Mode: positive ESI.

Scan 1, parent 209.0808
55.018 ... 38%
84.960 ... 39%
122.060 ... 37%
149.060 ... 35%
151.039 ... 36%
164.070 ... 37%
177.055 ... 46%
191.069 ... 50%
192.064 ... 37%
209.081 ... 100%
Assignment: Composition C11H13O4+; not identified further. Estimated probability 0.99. It comes off at 0.9 min.
Peaks: 209.081 = C11H13O4+ precursor | 177.055 = C10H9O3+ (loss of CH4O) | 151.039 = C8H7O3+ (loss of C3H6O) | 149.060 = C9H9O2+ (loss of C2H4O2) | 55.018 = C3H3O+

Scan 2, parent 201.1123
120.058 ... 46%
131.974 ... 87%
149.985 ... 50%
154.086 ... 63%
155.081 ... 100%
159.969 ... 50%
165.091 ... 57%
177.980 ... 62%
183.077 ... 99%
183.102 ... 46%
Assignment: C10H17O4+; most likely C10H16O4 as [M+H]+. No structure assigned. Much of the strong signal is not assigned to this ion. It comes off at 0.8 min.

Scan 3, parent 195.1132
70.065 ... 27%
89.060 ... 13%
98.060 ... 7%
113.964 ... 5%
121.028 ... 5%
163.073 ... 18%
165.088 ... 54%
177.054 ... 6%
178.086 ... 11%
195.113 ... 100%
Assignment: C10H15N2O2+; most likely C10H14N2O2 as [M+H]+. No structure assigned. It comes off at 0.8 min.

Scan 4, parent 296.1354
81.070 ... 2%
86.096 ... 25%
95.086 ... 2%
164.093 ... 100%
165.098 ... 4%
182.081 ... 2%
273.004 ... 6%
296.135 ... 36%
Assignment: Tentatively n6-ethyladenosine, CCNc1ncnc2c1ncn2C1OC(CO)C(O)C1O or a related isomer (C12H17N5O4, [M+H]+). Class: Purine nucleosides. Estimated probability 0.53. It comes off at 0.8 min.
Peaks: 296.135 = C12H18N5O4+ precursor | 164.093 = C7H10N5+ | 86.096 = C5H12N+
Ranked candidates for C12H17N5O4 [M+H]+: N6,N6-Dimethyladenosine, CN(C)c1ncnc2c1ncn2C1OC(CO)C(O)C1O: 0.30 | n6-ethyladenosine, CCNc1ncnc2c1ncn2C1OC(CO)C(O)C1O: 0.03 | none of these: 0.67

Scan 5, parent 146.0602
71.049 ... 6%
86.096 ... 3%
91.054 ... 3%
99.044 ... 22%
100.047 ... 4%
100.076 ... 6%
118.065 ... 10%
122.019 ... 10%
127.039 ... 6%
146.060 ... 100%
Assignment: Tentative composition C9H8NO+. Possibly formed in the source. It comes off at 0.9 min.

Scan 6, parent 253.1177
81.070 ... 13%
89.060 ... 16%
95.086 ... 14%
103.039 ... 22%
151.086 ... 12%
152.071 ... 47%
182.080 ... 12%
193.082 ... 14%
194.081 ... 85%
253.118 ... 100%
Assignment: C12H17N2O4+; most likely C12H16N2O4 as [M+H]+. No structure assigned. Estimated probability 0.86. It comes off at 0.8 min.
Peaks: 253.118 = C12H17N2O4+ precursor | 194.081 = C10H12NO3+ (loss of C2H5NO) | 182.080 = C9H12NO3+ (loss of C3H5NO) | 152.071 = C8H10NO2+ | 151.086 = C8H11N2O+ | 103.039 = C4H7O3+ | 95.086 = C7H11+ | 89.060 = C4H9O2+ | 81.070 = C6H9+
Ranked candidates for C12H16N2O4 [M+H]+: CC(=O)NCc1c(COC(C)=O)cnc(C)c1O (in silico): 0.09 | N-[[3-(acetamidomethoxy)phenoxy]methyl]acetamide, CC(=O)NCOc1cccc(OCNC(C)=O)c1: 0.04 | COC(=O)C1(NC(C)=O)CC(C)C(C)=C(C#N)O1: 0.03 | none of these: 0.84

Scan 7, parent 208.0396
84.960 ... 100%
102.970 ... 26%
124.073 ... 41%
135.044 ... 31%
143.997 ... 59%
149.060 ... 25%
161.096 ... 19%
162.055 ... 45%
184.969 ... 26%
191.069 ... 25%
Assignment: Unknown. It comes off at 0.9 min.

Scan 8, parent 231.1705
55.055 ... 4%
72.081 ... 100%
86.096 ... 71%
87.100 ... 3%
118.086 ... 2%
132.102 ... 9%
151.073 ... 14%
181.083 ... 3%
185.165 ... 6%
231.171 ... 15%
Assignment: C11H23N2O3+; most likely C11H22N2O3 as [M+H]+. No structure assigned. Estimated probability 1.00. It comes off at 0.8 min.
Peaks: 231.171 = C11H23N2O3+ precursor | 185.165 = C10H21N2O+ (loss of CH2O2) | 132.102 = C6H14NO2+ (loss of C5H9NO) | 86.096 = C5H12N+ | 72.081 = C4H10N+
Ranked candidates for C11H22N2O3 [M+H]+: Valylleucine, CC(C)CC(NC(=O)C(N)C(C)C)C(=O)O: 0.14 | ValylIsoleucine, CCC(C)C(NC(=O)C(N)C(C)C)C(=O)O: 0.06 | none of these: 0.80

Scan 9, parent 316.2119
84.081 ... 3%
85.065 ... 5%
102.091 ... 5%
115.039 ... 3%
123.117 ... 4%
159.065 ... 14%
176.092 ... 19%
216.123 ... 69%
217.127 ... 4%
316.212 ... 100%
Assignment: [M+H]+ of C16H29NO5; best candidate, uncertain: COC(=O)CCC(=O)OCCN1C(C)(C)CC(O)CC1(C)C. Estimated probability 0.66. It comes off at 0.8 min.
Peaks: 316.212 = C16H30NO5+ precursor | 216.123 = C10H18NO4+ | 176.092 = C7H14NO4+ | 159.065 = C7H11O4+ | 123.117 = C9H15+ | 115.039 = C5H7O3+ | 102.091 = C5H12NO+ | 85.065 = C5H9O+
Ranked candidates for C16H29NO5 [M+H]+: COC(=O)CCC(=O)OCCN1C(C)(C)CC(O)CC1(C)C: 0.66 | C=C(CC(=O)OC)OOCCN1C(C)(C)CC(O)CC1(C)C: 0.06 | COC(=O)CCC(=O)OCCN1C(C)(C)CCC(O)C1(C)C: 0.03 | none of these: 0.25

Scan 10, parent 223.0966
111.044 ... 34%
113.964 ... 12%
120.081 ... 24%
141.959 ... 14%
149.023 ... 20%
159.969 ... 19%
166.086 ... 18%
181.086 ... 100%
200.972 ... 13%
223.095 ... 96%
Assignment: Mass differences fit C2H2O to 181.086. Fragments with one fitting formula: 120.081 C8H10N+, 111.044 C6H7O2+. Possible markers: 120.081 (phenylalanine immonium). It comes off at 0.8 min.

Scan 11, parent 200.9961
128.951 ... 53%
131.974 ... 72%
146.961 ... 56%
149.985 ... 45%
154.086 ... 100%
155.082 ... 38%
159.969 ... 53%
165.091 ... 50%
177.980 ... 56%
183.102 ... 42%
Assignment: Likely inorganic or metal-containing ion. Estimated probability 0.80. It comes off at 0.9 min.

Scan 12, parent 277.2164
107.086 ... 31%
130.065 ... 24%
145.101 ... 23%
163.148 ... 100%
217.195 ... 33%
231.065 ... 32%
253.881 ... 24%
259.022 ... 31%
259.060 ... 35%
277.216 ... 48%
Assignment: Mass differences fit C2H4O2 to 217.195. Fragments with one fitting formula: 163.148 C12H19+, 145.101 C11H13+, 107.086 C8H11+. It comes off at 0.9 min.

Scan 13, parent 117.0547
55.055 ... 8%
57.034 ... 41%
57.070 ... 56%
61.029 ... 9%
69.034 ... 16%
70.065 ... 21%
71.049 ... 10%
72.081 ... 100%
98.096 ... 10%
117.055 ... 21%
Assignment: Mass differences fit C2H4O2 to 57.034. Fragments with one fitting formula: 71.049 C4H7O+, 69.034 C4H5O+, 61.029 C2H5O2+, 57.070 C4H9+, 57.034 C3H5O+, 55.055 C4H7+. It comes off at 0.9 min.

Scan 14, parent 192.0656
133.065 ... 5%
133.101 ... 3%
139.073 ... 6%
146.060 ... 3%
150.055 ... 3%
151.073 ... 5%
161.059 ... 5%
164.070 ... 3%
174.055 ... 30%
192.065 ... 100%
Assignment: C10H10NO3+; most likely C10H9NO3 as [M+H]+. No structure assigned. Estimated probability 0.71. It comes off at 0.9 min.
Peaks: 192.065 = C10H10NO3+ precursor | 174.055 = C10H8NO2+ (loss of H2O) | 164.070 = C9H10NO2+ (loss of CO) | 150.055 = C8H8NO2+ (loss of C2H2O) | 146.060 = C9H8NO+ (loss of CH2O2) | 133.065 = C9H9O+ (loss of CHNO2)

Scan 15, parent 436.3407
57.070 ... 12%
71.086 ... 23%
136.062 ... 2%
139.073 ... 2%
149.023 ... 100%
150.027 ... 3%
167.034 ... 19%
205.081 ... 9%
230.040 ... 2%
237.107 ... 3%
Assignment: C26H46NO4+; most likely C26H42O4 as [M+NH4]+. No structure assigned. Estimated probability 0.91. It comes off at 0.9 min.
Peaks: 167.034 = C8H7O4+ | 149.023 = C8H5O3+ | 71.086 = C5H11+ | 57.070 = C4H9+
Ranked candidates for C26H42O4 [M+NH4]+: Dinonyl phthalate, CCCCCCCCCOC(=O)c1ccccc1C(=O)OCCCCCCCCC: 0.11 | Octyl decyl phthalate, CCCCCCCCCCOC(=O)c1ccccc1C(=O)OCCCCCCCC: 0.05 | 1-O-heptyl 2-O-undecyl benzene-1,2-dicarboxylate, CCCCCCCCCCCOC(=O)c1ccccc1C(=O)OCCCCCCC: 0.04 | bis(2-ethylheptyl) benzene-1,2-dicarboxylate, CCCCCC(CC)COC(=O)c1ccccc1C(=O)OCC(CC)CCCCC: 0.03 | none of these: 0.77

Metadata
Organism or sample type: Alternaria
Mass spectrometer: Q Exactive
This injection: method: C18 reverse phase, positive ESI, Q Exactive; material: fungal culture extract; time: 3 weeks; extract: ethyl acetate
Project: Chemical and Genetic Fungal Diversity
Keywords: LCMS, ALTERNARIA
